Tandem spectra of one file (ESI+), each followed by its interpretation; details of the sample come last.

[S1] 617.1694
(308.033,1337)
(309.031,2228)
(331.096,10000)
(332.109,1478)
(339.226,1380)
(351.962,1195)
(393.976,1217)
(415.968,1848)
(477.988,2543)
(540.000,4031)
Tentative composition C24H34NaO17+. It comes off at 82 s.

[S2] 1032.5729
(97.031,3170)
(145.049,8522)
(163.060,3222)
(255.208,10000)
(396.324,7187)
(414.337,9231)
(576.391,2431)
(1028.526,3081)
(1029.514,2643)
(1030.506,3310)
Tentative composition C51H86NO20+. It comes off at 126 s.
Assigned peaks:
576.391 C33H54NO7+
414.337 C27H44NO2+
396.324 C27H42NO+
255.208 C19H27+
163.060 C6H11O5+
145.049 C6H9O4+

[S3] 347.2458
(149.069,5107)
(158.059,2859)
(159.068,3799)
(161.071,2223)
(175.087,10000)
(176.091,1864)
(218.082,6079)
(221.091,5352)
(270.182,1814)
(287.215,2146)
Reads as calcium adduct ion (CaC15H37N3O3+). It comes off at 225 s.

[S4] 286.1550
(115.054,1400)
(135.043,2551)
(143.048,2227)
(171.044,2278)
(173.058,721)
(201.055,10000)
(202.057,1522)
Tentative composition C16H20N3O2+. It comes off at 247 s.
Assigned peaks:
173.058 C11H9O2+
171.044 C11H7O2+
143.048 C10H7O+
135.043 C8H7O2+
115.054 C9H7+

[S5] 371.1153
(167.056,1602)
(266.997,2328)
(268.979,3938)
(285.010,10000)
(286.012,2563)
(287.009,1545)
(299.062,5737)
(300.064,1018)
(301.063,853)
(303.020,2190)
Reads as siloxane background ion. It comes off at 602 s.

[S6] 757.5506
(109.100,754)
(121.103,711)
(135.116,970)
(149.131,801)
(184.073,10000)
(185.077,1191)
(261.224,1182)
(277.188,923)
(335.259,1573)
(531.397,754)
Tentative composition C41H78N2O8P+. It comes off at 751 s.
Assigned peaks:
261.224 C18H29O+
184.073 C5H15NO4P+
149.131 C11H17+
135.116 C10H15+
109.100 C8H13+

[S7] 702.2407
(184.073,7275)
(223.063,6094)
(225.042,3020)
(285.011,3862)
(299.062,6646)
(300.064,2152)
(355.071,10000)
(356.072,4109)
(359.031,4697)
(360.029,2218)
Reads as siloxane background ion. It comes off at 754 s.

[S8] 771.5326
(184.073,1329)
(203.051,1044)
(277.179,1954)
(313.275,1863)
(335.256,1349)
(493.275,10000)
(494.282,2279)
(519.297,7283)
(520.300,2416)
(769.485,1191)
Tentative composition C44H77NaO7P+. Another ion of the same compound would help confirm this. It comes off at 756 s.
Assigned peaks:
493.275 C27H42O6P+
313.275 C19H37O3+

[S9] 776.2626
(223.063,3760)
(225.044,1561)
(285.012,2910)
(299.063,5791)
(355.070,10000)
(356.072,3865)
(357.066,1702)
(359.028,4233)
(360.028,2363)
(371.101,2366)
Reads as siloxane background ion. It comes off at 810 s.

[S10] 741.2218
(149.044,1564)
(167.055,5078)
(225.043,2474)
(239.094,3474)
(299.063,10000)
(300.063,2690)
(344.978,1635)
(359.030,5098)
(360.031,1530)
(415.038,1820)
Reads as siloxane background ion. It comes off at 812 s.

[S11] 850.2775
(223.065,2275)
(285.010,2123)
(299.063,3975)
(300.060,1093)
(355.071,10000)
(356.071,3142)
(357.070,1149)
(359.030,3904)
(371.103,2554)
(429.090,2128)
Reads as siloxane background ion. It comes off at 857 s.

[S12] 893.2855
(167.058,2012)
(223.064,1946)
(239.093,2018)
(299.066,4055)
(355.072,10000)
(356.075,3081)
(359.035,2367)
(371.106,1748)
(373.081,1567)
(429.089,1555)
Reads as siloxane background ion. It comes off at 860 s.

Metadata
Organism: Homo sapiens and Solanum lycopersicum mixture
Mass spectrometer: maXis
Serum percent: 0
Extract: 70/30 methanol/water, SPE Oasis HLB
Material: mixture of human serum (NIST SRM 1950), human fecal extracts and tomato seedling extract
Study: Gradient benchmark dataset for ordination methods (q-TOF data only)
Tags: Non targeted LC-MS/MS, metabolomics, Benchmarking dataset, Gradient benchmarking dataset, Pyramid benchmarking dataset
